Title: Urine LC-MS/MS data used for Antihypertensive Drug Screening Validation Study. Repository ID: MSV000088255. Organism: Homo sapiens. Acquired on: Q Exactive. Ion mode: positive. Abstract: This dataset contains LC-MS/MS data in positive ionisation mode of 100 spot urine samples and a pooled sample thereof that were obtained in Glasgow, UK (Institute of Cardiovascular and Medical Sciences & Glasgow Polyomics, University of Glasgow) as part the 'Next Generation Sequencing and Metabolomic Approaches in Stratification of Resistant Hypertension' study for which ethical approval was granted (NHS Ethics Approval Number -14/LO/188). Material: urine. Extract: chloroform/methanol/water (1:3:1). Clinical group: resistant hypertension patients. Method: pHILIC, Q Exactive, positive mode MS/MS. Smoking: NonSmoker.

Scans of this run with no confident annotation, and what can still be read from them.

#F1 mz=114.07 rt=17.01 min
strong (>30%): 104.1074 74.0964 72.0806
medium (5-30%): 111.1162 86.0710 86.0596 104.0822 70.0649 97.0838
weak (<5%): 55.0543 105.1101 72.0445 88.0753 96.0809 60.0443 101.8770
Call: No formula scored well. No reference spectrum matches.

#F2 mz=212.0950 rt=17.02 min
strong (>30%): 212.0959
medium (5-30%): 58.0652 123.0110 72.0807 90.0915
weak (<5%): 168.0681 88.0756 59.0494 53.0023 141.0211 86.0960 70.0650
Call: Low-mass fragments fit 90.0915 C4H12NO+, 88.0756 C4H10NO+, 86.0960 C5H12N+, 72.0807 C4H10N+, 70.0650 C4H8N+, 59.0494 C3H7O+, 58.0652 C3H8N+. No formula scored well. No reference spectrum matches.

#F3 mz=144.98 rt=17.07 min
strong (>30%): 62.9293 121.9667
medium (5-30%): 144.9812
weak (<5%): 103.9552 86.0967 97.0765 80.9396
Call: Likely inorganic or metal-containing ion. (p = 0.80)
